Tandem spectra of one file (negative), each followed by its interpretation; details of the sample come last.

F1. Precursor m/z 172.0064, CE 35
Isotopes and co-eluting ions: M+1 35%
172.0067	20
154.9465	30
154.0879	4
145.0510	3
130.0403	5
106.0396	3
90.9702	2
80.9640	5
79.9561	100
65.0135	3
Reads as inorganic or metal-containing ion. Eluted at 359 s.

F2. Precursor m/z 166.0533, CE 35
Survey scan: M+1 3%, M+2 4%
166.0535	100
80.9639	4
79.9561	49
Reads as inorganic or metal-containing ion. A better scan would help confirm this. Eluted at 364 s.

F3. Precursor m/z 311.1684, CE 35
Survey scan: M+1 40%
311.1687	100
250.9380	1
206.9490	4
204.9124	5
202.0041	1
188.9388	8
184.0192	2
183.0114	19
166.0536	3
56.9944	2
Likely formula C17H28O3S ([M-H]-, ion C17H27O3S-). Eluted at 368 s.

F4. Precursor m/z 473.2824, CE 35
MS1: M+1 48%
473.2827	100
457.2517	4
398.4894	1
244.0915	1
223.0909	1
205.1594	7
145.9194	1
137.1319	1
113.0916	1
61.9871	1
Ion formula probably C28H42O4P-. This spectrum alone may not be enough to confirm it. Eluted at 373 s.
Annotated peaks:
- 205.1594 = C14H21O-
- 457.2517 = C27H38O4P-
- 473.2827 = precursor

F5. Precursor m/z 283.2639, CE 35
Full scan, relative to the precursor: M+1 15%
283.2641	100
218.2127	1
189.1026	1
Ion formula C18H35O2-; adduct and structure open. A better scan would help confirm this. Eluted at 403 s.

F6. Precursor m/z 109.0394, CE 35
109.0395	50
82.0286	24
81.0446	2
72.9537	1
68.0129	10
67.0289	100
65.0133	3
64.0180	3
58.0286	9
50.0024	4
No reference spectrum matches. No confident formula. Losses from the precursor: HCN to 82.0286, C2H2O to 67.0289. Eluted at 422 s.

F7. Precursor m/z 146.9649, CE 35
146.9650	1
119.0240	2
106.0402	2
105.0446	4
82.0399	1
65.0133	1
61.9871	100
Reads as inorganic or metal-containing ion. A better scan would help confirm this. Eluted at 440 s.

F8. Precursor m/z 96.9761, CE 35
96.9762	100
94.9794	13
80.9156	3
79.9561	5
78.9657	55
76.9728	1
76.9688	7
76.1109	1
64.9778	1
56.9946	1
Reads as inorganic or metal-containing ion. The spectrum may be mixed. Eluted at 454 s.

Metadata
Mass spectrometer: Q Exactive
Time: 0 hours
Treatment: unamended control (no labelled homarine)
Setting: Puget Sound seawater, 8 m depth, summer
Latitude and longitude as deposited: 48.15 N, 123.01 W
Method: HILIC negative mode DDA
Material: marine particulate matter on filter
Study: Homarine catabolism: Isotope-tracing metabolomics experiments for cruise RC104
